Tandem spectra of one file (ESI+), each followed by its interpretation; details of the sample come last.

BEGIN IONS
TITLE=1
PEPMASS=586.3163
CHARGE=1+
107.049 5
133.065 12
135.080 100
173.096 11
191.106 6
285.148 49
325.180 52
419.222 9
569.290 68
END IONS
Tentatively CC(C)(c1ccc(O)cc1)c1ccc(OCC(O)COc2ccc(C(C)(C)c3ccc(OCC4CO4)cc3)cc2)cc1 or a related isomer (C36H40O6, [M+NH4]+). Likely class: Benzene and substituted derivatives. Estimated probability 0.50. RT 788 s.
Chance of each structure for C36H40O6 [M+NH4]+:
CC(C)(c1ccc(O)cc1)c1ccc(OCC(O)COc2ccc(C(C)(C)c3ccc(OCC4CO4)cc3)cc2)cc1 (0.39)
CC1(C)c2ccc(cc2)OCC(O)COc2ccc(cc2)C(C)(C)c2ccc(cc2)OCC(O)COc2ccc1cc2 (0.32)
other (0.29)
Annotated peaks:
569.290 C36H41O6+ loss of NH3
419.222 C27H31O4+
325.180 C21H25O3+
285.148 C18H21O3+
191.106 C12H15O2+
173.096 C12H13O+
135.080 C9H11O+
133.065 C9H9O+
107.049 C7H7O+

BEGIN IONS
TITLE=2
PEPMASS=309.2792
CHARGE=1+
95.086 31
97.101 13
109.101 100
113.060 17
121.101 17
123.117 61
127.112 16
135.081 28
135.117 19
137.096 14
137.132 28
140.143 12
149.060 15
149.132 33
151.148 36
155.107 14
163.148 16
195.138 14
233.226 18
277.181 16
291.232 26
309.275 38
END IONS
Ion C20H37O2+, likely [M+H]+ of C20H36O2; structure open. Estimated probability 0.88. RT 789 s.
Annotated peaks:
233.226 C17H29+ loss of C3H8O2
195.138 C12H19O2+
163.148 C12H19+
155.107 C9H15O2+
151.148 C11H19+
149.132 C11H17+
137.132 C10H17+
137.096 C9H13O+
135.117 C10H15+
135.081 C9H11O+
127.112 C8H15O+
123.117 C9H15+
121.101 C9H13+
113.060 C6H9O2+
109.101 C8H13+
97.101 C7H13+
95.086 C7H11+

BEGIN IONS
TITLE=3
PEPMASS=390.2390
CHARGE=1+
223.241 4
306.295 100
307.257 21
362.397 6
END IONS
Ion formula probably C21H32N3O4+. A better scan would help confirm this. Some main peaks are unassigned, so the spectrum may be mixed. RT 794 s.

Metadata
Organism or sample type: Homo sapiens
MS platform: LTQ Orbitrap Velos
Study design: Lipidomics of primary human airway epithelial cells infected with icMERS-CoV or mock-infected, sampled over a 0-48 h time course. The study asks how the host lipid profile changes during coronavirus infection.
Treatment: icMERS-CoV infection
Material: primary human airway epithelial cells
Time: 12 h
Method: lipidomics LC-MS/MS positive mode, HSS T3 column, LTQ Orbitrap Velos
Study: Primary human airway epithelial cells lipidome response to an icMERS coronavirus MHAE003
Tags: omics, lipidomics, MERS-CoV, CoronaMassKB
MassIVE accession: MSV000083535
